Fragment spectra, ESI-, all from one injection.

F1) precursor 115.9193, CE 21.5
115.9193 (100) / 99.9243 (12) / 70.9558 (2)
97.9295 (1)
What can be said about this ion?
Reads as inorganic or metal-containing ion. A better scan would help confirm this. It comes off at 2185 s.

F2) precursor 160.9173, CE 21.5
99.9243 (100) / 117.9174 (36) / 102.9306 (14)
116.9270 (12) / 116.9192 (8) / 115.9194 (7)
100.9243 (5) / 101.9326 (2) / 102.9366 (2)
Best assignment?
Reads as inorganic or metal-containing ion. The spectrum may be mixed. It comes off at 2185 s.

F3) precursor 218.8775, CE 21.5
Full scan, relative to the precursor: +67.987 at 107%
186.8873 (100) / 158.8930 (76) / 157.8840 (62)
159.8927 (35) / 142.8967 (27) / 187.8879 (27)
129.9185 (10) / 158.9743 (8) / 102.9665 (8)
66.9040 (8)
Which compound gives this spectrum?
Reads as inorganic or metal-containing ion. It comes off at 2186 s.

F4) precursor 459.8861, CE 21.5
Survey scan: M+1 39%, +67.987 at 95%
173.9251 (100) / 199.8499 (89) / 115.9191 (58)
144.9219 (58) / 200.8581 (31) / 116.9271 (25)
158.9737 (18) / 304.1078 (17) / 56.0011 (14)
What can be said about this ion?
Reads as inorganic or metal-containing ion. It comes off at 2186 s.

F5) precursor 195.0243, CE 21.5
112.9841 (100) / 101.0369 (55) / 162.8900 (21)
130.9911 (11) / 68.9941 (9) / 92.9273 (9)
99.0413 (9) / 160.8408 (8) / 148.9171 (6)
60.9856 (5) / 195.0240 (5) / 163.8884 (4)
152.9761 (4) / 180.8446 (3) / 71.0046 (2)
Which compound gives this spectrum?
Reads as inorganic or metal-containing ion. The spectrum may be mixed. It comes off at 2186 s.

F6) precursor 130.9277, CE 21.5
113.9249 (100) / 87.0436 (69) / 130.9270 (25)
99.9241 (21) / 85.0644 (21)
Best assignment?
Reads as inorganic or metal-containing ion. The spectrum may be mixed. It comes off at 2186 s.

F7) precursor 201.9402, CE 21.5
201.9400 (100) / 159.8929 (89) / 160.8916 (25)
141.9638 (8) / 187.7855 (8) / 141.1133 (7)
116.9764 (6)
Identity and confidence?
Reads as inorganic or metal-containing ion. It comes off at 2186 s.

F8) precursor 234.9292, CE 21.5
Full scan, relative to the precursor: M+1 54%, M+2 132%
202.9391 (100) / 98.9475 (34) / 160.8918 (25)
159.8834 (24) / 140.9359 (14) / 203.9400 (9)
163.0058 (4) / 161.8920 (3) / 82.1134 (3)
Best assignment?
Reads as inorganic or metal-containing ion. It comes off at 2187 s.

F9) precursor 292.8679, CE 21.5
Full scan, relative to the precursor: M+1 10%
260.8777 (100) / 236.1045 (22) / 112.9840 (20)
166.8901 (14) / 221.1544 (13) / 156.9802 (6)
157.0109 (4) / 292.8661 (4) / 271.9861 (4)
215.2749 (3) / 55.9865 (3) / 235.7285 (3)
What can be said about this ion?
Reads as inorganic or metal-containing ion. It comes off at 2187 s.

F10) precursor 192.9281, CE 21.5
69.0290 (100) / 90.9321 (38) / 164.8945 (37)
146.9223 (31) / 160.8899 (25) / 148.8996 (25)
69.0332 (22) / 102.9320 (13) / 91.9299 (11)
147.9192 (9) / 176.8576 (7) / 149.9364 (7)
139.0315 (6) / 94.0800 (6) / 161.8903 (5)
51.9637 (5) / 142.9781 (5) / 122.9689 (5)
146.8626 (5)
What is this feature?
Reads as inorganic or metal-containing ion. The spectrum may be mixed. It comes off at 2189 s.

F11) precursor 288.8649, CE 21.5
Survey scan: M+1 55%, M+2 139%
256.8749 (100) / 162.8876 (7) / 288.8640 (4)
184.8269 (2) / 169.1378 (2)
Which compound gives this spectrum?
Reads as inorganic or metal-containing ion. It comes off at 2190 s.

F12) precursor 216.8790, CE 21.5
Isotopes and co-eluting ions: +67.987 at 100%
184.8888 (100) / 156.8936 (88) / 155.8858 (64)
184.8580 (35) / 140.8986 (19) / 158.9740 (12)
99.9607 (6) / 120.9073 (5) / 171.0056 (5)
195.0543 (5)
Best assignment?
Reads as inorganic or metal-containing ion. It comes off at 2190 s.

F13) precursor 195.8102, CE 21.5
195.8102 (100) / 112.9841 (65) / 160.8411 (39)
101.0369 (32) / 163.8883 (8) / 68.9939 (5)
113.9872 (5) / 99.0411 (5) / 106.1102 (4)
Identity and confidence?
Reads as inorganic or metal-containing ion. It comes off at 2190 s.

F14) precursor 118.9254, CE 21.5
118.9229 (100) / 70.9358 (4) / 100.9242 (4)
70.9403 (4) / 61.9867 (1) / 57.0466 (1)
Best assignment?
Reads as inorganic or metal-containing ion. It comes off at 2191 s.

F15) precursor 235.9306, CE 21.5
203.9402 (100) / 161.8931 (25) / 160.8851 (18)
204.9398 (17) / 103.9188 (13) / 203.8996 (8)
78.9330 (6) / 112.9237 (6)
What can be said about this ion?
Reads as inorganic or metal-containing ion. The spectrum may be mixed. It comes off at 2191 s.

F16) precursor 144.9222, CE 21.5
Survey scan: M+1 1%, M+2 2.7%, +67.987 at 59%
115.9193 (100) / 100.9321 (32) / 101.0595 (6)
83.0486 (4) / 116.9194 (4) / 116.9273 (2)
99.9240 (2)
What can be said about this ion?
Reads as inorganic or metal-containing ion. It comes off at 2191 s.

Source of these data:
Organism: Solanum lycopersicum
Instrument: Thermo Q Exactive Plus Orbitrap
Preparation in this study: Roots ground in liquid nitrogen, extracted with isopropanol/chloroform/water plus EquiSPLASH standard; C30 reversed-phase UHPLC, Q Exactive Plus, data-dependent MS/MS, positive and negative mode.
This injection: material: roots; strain: Moneymaker; extract: isopropanol/chloroform/methanol lipid extraction; treatment: hypoxia (48 h waterlogging); method: C30 reversed phase, negative mode
Dataset: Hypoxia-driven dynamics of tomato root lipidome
